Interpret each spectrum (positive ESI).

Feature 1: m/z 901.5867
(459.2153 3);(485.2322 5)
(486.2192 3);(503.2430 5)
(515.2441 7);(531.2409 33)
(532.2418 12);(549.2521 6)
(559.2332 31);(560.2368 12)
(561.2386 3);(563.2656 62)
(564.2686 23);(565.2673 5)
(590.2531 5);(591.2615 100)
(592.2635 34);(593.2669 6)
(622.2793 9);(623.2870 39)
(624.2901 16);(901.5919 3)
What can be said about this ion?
Tentative composition C56H77N4O6+. This scan alone may not settle the call. Observed at 9.3 min.
Peaks:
549.2521 C33H33N4O4+
559.2332 C34H31N4O4+
563.2656 C34H35N4O4+
590.2531 C37H36NO6+
591.2615 C35H35N4O5+
623.2870 C36H39N4O6+
Ranked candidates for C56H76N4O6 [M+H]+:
0.12 C=CC1=C(C)C2=NC1=CC1=NC(=CC3=C(C)C4=C(O)C(OC)(C(=O)OC)C(=C5NC(=C2)C(C)C5CCC(=O)OCC=C(C)CCCC(C)CCCC(C)CCCC(C)C)C4=N3)C(CC)=C1C
0.88 not listed

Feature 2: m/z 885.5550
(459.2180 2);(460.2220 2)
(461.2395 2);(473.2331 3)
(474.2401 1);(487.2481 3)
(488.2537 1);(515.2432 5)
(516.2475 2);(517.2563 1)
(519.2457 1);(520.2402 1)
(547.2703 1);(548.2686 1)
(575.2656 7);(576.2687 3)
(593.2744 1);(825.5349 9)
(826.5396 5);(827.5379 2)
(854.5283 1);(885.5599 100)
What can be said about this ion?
Tentative composition C55H73N4O6+. Observed at 10.5 min.
Peaks:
547.2703 C34H35N4O3+
575.2656 C35H35N4O4+
593.2744 C35H37N4O5+
825.5349 C53H69N4O4+

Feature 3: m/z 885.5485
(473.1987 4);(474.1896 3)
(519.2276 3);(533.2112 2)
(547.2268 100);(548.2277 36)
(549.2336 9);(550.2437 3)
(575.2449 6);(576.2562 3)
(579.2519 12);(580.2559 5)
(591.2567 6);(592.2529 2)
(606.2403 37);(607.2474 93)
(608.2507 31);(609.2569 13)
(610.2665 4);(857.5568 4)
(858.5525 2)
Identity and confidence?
Likely formula C55H72N4O6 ([M+H]+, ion C55H73N4O6+). Likely class: Tetrapyrroles and derivatives. This scan alone may not settle the call. Observed at 11.0 min.
Peaks:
575.2449 C37H35O6+
591.2567 C35H35N4O5+
607.2474 C35H35N4O6+
857.5568 C54H73N4O5+
Ranked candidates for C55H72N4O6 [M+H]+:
0.30 C=CC1=C(C)C2=NC1=CC1=NC(=C(CC)C1=CO)C=c1[nH]c3c(c1C)C(=O)C(C(=O)OC)C=3C1=NC(=C2)C(C)C1CCC(=O)OCC=C(C)CCCC(C)CCCC(C)CCCC(C)C
0.05 C=CC1=C(C)C2=NC1=CC1=NC(=CC3=NC4=C(C5=NC(=C2)C(C)C5CCC(=O)OCC=C(C)CCCC(C)CCCC(C)CCCC(C)C)C(O)(C(=O)OC)C(=O)C4=C3C)C(CC)=C1C
0.03 C=CC1=C2C=C3N=C(C=c4[nH]c5c(c4C)C(=O)C(C(=O)OC)C=5C4=NC(=CC(=N2)C1=CO)C(C)C4CCC(=O)OCC=C(C)CCCC(C)CCCC(C)CCCC(C)C)C(CC)=C3C
0.62 not listed

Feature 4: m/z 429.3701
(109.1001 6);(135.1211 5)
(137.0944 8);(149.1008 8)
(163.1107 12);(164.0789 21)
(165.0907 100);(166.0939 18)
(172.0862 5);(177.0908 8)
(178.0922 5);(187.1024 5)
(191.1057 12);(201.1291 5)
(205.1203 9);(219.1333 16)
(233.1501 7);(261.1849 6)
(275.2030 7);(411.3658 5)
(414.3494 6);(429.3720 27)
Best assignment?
Tentative composition C29H49O2+. This scan alone may not settle the call. Observed at 9.0 min.
Peaks:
109.1001 C8H13+
137.0944 C9H13O+
163.1107 C11H15O+
165.0907 C10H13O2+
177.0908 C11H13O2+
191.1057 C12H15O2+
205.1203 C13H17O2+
233.1501 C15H21O2+
261.1849 C17H25O2+
429.3720 C29H49O2+ (precursor)

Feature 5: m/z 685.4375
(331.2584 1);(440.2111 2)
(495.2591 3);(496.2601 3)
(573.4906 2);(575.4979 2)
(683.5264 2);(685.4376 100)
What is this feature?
Tentative composition C42H63NaO4P+. Another ion of the same compound would help confirm this. Observed at 9.3 min.

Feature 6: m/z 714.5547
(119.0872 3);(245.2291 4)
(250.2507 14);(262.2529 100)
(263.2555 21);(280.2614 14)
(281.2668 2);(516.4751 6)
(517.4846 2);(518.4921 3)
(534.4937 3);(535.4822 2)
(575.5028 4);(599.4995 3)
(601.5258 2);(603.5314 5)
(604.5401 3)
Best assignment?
Tentatively the lipid HexCer 34:2;O3 (C40H75NO9, [M+H]+). Observed at 8.2 min.
Peaks:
250.2507 C17H32N+
262.2529 C18H32N+
280.2614 C18H34NO+
516.4751 C34H62NO2+
603.5314 C39H71O4+

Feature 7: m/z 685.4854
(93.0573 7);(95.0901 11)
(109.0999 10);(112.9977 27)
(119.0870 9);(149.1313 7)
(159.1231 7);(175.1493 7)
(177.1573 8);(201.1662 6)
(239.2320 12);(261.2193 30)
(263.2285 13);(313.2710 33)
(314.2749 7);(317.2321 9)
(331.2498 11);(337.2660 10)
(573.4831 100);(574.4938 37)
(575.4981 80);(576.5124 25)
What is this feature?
[M+H]+ of C38H69O8P; a weak lead is CCC=CCC=CCC=CCCCCCCCC(=O)OC(COC(=O)CCCCCCCCCCCCCCC)COP(=O)(O)OC or something close to it. Likely class: Glycerophospholipids. Observed at 8.7 min.
Peaks:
109.0999 C8H13+
112.9977 CH6O4P+
119.0870 C9H11+
149.1313 C11H17+
175.1493 C13H19+
261.2193 C18H29O+
313.2710 C19H37O3+
317.2321 C17H33O5+
Ranked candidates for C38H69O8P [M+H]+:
0.57 CCC=CCC=CCC=CCCCCCCCC(=O)OC(COC(=O)CCCCCCCCCCCCCCC)COP(=O)(O)OC
0.04 CCC=CCC=CCC=CCCCCCCCCCC(=O)OC(COC(=O)CCCCCCCCCCCCC)COP(=O)(O)OC
0.39 not listed

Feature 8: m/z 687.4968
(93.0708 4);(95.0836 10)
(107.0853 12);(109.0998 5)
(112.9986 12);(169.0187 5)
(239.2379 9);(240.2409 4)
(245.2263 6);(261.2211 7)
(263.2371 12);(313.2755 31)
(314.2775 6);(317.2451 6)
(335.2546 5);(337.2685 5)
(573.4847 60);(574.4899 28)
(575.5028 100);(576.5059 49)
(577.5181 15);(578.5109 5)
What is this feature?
[M+H]+ of C38H71O8P; a weak lead is CCCCCC=CCC=CCCCCCCCC(=O)OC(COC(=O)CCCCCCCCCCCCCCC)COP(=O)(O)OC or something close to it. Likely class: Glycerophospholipids. Observed at 8.2 min.
Peaks:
93.0708 C7H9+
95.0836 C7H11+
107.0853 C8H11+
109.0998 C8H13+
112.9986 CH6O4P+
239.2379 C16H31O+
245.2263 C18H29+
261.2211 C18H29O+
263.2371 C18H31O+
313.2755 C19H37O3+
317.2451 C21H33O2+
335.2546 C21H35O3+
337.2685 C21H37O3+
573.4847 C37H65O4+
575.5028 C37H67O4+
577.5181 C37H69O4+
Ranked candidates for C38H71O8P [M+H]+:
0.59 CCCCCC=CCC=CCCCCCCCC(=O)OC(COC(=O)CCCCCCCCCCCCCCC)COP(=O)(O)OC
0.04 CCCCCC=CCC=CCCCCCCCC(=O)OCC(COP(=O)(O)OC)OC(=O)CCCCCCCCCCCCCCC (in silico)
0.37 not listed

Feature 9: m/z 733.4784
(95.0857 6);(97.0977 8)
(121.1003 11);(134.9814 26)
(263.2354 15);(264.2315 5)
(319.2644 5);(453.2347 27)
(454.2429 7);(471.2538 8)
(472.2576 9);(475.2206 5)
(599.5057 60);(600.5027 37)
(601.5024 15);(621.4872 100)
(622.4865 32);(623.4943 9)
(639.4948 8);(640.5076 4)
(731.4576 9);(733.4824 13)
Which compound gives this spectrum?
Tentative composition C40H71NaO8P+. Likely class: Glycerophospholipids. Observed at 9.9 min.
Peaks:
95.0857 C7H11+
121.1003 C9H13+
134.9814 CH5NaO4P+
319.2644 C21H35O2+
471.2538 C24H40O7P+
475.2206 C24H37NaO6P+
639.4948 C39H68NaO5+
733.4824 C40H71NaO8P+ (precursor)

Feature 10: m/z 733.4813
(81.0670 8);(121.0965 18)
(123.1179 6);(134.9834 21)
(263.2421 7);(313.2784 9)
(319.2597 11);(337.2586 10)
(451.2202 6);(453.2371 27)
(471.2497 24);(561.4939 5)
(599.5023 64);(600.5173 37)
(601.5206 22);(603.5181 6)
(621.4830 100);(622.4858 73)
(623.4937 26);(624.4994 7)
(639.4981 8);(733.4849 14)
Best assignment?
Likely formula C40H71O8P ([M+Na]+, ion C40H71NaO8P+). Likely class: Glycerophospholipids. This scan alone may not settle the call. Observed at 10.8 min.
Peaks:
123.1179 C9H15+
134.9834 C3H4O4P+
561.4939 C38H66NaO+
639.4981 C39H68NaO5+
Ranked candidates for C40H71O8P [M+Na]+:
0.29 CCCCCC=CCC=CCCCCCCCC(=O)OCC(COP(=O)(O)OC)OC(=O)CCCCCCCC=CCC=CCCCCC
0.12 CCC=CCC=CCC=CCCCCCCCCCC(=O)OC(COC(=O)CCCCCCCC=CCCCCCC)COP(=O)(O)OC
0.04 CCC=CCC=CCC=CCC=CCCCCCCCCC(=O)OC(COC(=O)CCCCCCCCCCCCC)COP(=O)(O)OC
0.03 CCCCC=CCC=CCCCCCCCC(=O)OCC(COP(=O)(O)OC)OC(=O)CCCCCCCC=CCC=CCCCCCC
0.52 not listed

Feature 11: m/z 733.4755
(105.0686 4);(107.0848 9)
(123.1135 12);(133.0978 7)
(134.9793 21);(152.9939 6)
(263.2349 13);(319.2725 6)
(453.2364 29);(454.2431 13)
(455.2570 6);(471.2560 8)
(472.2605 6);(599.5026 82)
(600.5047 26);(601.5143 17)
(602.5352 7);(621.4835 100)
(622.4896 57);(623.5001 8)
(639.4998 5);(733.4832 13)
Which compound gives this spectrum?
Tentative composition C40H71NaO8P+. Likely class: Glycerophospholipids. Observed at 10.3 min.
Peaks:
107.0848 C8H11+
471.2560 C26H41NaO4P+
623.5001 C39H68NaO4+
639.4998 C39H68NaO5+
733.4832 C40H71NaO8P+ (precursor)

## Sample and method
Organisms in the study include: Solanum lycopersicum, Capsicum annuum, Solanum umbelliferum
Instrument: micrOTOF-Q II
This injection: extract: ethyl acetate:methanol:water 2:2:1; material: leaf
Data set: 3D Nightshades MTQ
Tags: Plant, Metabolomics, Untargeted Metabolomics, GNPS, Nightshade
MassIVE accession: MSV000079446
